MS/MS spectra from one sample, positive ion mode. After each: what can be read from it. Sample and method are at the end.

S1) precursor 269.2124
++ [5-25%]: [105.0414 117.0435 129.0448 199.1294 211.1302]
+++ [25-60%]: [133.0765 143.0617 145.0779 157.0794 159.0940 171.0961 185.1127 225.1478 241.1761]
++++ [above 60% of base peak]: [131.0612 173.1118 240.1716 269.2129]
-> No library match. Formula: undetermined. Observed at 4.7 min.

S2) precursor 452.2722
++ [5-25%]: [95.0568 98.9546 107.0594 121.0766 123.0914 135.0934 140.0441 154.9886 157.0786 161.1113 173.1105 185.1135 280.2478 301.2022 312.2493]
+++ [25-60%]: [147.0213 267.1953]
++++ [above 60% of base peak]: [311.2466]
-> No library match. Formula: undetermined. Low-mass fragments fit 123.0914 C7H11N2+. Observed at 4.7 min.

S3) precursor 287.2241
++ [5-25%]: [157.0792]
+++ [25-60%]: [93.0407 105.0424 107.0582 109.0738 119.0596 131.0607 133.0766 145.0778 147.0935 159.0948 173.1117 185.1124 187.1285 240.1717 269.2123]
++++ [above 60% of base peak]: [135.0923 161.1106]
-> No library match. Formula: undetermined. Mass differences fit H2O to 269.2123. Low-mass fragments fit 131.0607 C8H7N2+, 119.0596 C7H7N2+. Observed at 4.7 min.

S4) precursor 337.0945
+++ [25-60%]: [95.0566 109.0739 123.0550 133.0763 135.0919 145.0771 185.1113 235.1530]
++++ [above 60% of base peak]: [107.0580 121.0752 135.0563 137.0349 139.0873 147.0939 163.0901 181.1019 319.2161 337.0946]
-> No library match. Formula: undetermined. Low-mass fragments fit 139.0873 C7H11N2O+, 135.0919 C8H11N2+, 133.0763 C8H9N2+, 121.0752 C7H9N2+. Observed at 4.7 min.

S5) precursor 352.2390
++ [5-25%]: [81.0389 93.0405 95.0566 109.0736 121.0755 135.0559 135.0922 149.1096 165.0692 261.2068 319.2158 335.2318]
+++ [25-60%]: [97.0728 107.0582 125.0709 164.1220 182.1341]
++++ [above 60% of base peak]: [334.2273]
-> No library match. Formula: undetermined. Mass differences fit H2O to 334.2273. Low-mass fragments fit 135.0922 C8H11N2+, 125.0709 C6H9N2O+, 121.0755 C7H9N2+. Observed at 4.8 min.

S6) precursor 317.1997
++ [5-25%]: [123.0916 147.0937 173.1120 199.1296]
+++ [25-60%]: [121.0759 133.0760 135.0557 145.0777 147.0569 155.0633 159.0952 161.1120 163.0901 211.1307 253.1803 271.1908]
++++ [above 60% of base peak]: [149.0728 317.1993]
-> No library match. Formula: undetermined. Low-mass fragments fit 133.0760 C8H9N2+, 123.0916 C7H11N2+, 121.0759 C7H9N2+. Observed at 4.8 min.

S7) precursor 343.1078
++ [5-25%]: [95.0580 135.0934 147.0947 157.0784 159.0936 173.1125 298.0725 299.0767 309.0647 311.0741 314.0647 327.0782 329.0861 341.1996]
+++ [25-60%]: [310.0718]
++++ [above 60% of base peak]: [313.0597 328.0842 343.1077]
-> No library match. Formula candidates: C12H25O7P2+ 0.40. Observed at 4.8 min.

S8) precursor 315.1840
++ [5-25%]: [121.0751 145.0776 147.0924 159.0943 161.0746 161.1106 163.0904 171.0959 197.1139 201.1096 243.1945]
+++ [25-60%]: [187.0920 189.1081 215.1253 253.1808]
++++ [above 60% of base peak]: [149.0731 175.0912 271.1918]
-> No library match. Formula: undetermined. Observed at 4.9 min.

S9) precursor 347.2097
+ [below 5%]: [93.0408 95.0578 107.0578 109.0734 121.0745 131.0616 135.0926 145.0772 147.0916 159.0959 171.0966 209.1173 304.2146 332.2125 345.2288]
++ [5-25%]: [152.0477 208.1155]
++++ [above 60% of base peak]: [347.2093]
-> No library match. Formula: undetermined. Low-mass fragments fit 147.0916 C9H11N2+. Observed at 4.9 min.

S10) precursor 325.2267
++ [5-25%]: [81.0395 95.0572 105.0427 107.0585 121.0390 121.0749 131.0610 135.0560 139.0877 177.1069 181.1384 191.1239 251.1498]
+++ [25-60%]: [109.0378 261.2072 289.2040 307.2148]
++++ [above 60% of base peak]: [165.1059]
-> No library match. Formula: undetermined. Mass differences fit H2O to 307.2148, 2 H2O to 289.2040. Observed at 4.9 min.

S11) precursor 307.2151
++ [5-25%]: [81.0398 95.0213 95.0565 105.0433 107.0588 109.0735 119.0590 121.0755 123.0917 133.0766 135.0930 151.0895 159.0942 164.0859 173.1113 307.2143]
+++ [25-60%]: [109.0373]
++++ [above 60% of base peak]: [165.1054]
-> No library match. Formula: undetermined. Low-mass fragments fit 123.0917 C7H11N2+, 121.0755 C7H9N2+. Observed at 4.9 min.

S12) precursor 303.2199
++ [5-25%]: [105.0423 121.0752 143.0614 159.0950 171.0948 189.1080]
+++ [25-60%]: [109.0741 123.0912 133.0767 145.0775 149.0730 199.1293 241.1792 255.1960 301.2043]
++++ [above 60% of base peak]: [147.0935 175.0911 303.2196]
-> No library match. Formula: undetermined. Observed at 5.0 min.

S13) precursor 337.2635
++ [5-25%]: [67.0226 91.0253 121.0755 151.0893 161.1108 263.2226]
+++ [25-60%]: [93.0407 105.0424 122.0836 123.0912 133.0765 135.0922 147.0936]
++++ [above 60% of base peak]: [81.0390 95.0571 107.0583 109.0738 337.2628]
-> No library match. Formula: undetermined. Low-mass fragments fit 135.0922 C8H11N2+, 133.0765 C8H9N2+, 123.0912 C7H11N2+, 121.0755 C7H9N2+. Observed at 5.0 min.

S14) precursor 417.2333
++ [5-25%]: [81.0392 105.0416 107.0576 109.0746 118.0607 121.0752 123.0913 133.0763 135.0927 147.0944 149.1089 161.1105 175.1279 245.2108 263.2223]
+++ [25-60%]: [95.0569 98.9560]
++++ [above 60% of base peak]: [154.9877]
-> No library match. Formula: undetermined. Low-mass fragments fit 133.0763 C8H9N2+, 123.0913 C7H11N2+, 121.0752 C7H9N2+. Observed at 5.1 min.

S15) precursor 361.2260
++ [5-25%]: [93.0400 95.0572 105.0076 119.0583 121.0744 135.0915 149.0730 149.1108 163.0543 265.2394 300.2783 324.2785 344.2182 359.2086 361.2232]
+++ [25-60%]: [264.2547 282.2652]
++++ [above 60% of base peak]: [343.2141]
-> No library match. Formula: undetermined. Mass differences fit H2O to 343.2141. Low-mass fragments fit 135.0915 C8H11N2+. Observed at 5.1 min.

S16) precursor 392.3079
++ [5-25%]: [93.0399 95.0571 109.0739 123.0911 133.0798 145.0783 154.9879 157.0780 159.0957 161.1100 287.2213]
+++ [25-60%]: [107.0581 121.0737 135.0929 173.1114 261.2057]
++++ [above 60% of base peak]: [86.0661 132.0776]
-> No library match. Formula: undetermined. Low-mass fragments fit 123.0911 C7H11N2+. Observed at 5.2 min.

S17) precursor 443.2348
+ [below 5%]: [135.0918 [C8H11N2+] 255.1575 267.1962 297.1699 326.2060 344.2181 425.2236 [C28H29N2O2+ (H2O lost)]]
++ [5-25%]: [105.0421 140.9919 173.1116 277.1272 283.1533 315.1820 325.2033 [C21H27NO2+•] 343.2144 416.2060]
++++ [above 60% of base peak]: [415.2025 [C26H27N2O3+ (C2H4 lost)] 443.2345 [C28H31N2O3+ precursor]]
-> Ion formula probably C28H31N2O3+. Observed at 5.2 min.

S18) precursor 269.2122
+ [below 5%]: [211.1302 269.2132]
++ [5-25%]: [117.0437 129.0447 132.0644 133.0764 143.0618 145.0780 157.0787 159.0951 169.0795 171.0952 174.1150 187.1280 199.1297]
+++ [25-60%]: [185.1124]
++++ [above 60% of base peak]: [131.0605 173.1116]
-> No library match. Formula: undetermined. Observed at 5.2 min.

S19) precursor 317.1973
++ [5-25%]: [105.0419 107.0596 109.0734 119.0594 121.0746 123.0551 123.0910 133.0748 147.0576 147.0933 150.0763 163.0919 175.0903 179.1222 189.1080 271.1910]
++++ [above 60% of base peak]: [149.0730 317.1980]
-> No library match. Formula: undetermined. Mass differences fit CH2O2 to 271.1910. Low-mass fragments fit 123.0910 C7H11N2+, 107.0596 C6H7N2+. Observed at 5.2 min.

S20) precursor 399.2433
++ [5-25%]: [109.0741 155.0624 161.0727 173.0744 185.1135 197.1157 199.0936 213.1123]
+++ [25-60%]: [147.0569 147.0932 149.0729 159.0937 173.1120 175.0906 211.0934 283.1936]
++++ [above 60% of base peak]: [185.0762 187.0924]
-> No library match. Formula: undetermined. Observed at 5.2 min.

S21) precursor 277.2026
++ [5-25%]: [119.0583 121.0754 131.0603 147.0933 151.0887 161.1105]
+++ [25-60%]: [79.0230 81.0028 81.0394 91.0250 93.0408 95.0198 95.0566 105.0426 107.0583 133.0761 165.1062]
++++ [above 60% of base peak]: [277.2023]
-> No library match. Formula: undetermined. Low-mass fragments fit 133.0761 C8H9N2+, 131.0603 C8H7N2+, 121.0754 C7H9N2+. Observed at 5.3 min.

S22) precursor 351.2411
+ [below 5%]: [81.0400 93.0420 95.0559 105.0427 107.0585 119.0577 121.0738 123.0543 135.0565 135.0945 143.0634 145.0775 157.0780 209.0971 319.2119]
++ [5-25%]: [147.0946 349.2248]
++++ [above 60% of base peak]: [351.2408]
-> Ion formula probably C21H32N2NaO+. This ion alone may not settle the call. Observed at 5.3 min.

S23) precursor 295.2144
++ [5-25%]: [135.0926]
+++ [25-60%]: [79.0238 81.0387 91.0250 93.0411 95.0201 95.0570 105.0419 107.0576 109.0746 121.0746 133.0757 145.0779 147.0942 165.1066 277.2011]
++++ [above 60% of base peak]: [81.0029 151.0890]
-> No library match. Formula: undetermined. Low-mass fragments fit 133.0757 C8H9N2+. Observed at 5.3 min.

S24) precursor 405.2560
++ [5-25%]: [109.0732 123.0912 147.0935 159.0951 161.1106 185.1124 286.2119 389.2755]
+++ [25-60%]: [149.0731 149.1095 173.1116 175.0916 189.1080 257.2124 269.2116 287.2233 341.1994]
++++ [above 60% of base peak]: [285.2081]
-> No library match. Formula: undetermined. Low-mass fragments fit 123.0912 C7H11N2+. Observed at 5.3 min.

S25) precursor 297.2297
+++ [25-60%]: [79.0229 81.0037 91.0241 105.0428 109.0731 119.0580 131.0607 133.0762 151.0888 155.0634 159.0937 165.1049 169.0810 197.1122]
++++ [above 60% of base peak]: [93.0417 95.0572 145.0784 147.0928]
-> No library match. Formula: undetermined. Low-mass fragments fit 133.0762 C8H9N2+. Observed at 5.3 min.

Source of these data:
Organism: Collybia cookei
Acquired on: impact HD
Study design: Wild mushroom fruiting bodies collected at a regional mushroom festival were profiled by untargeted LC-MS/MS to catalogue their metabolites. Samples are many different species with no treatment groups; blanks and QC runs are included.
Material: mushroom fruiting body tissue
Setting: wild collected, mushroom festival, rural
Extract: methanol
Study: Mount Pisgah Mushrooms 2019 Samples
